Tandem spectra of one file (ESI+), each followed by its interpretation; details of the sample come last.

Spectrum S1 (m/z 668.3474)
57.0707 19 C4H9+
59.0611 8
83.0499 19 C5H7O+
85.0344 3
97.0054 4
147.1173 9 C11H15+
197.0584 5 C6H14O5P+
219.1744 9 C15H23O+
239.0457 6 C4H17O7P2+
281.2486 15 C18H33O2+
337.0237 40
393.0869 25 C15H23O8P2+
442.7813 5
525.1817 29 C25H35O8P2+ (C9H21N lost)
581.2420 50 C29H43O8P2+ (C5H13N lost)
582.2422 15 C28H42NO8P2+ (C6H14 lost)
614.4432 4
637.3062 100 C33H51O8P2+ (CH5N lost)
638.3109 20
651.3253 5 C34H53O8P2+ (NH3 lost)
668.3487 23 C34H56NO8P2+ precursor
Call: Ion formula probably C34H56NO8P2+. This ion alone may not settle the call. Retention time: 1.8 min.

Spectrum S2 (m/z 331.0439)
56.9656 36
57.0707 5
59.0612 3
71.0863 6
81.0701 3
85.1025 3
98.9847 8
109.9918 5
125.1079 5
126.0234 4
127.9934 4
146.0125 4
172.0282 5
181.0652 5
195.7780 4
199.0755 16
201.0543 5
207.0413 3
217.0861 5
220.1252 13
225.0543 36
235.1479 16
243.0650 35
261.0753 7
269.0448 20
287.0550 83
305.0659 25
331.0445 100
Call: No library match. Formula: undetermined. Precursor loses CO2 to 287.0550. Fragments with one fitting formula: 125.1079 C7H13N2+, 71.0863 C5H11+, 57.0707 C4H9+. Retention time: 1.8 min.

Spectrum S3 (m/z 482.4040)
57.0707 3
60.0816 3
71.0863 5 C5H11+
85.1019 3
86.0971 9
89.0603 100
90.0636 7
104.1075 52
105.1107 6
125.0000 6
133.0861 47
134.0894 5
177.1122 13
184.0734 10
283.1752 71 C12H27O7+ (C13H29N lost)
284.1787 20
Call: Ion formula probably C25H56NO7+. Retention time: 1.8 min.

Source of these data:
Organism: Homo sapiens
Study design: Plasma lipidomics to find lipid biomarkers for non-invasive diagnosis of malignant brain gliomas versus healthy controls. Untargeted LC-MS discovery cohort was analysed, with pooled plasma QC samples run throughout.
Material: plasma
Extract: chloroform/methanol (2:1)
Study: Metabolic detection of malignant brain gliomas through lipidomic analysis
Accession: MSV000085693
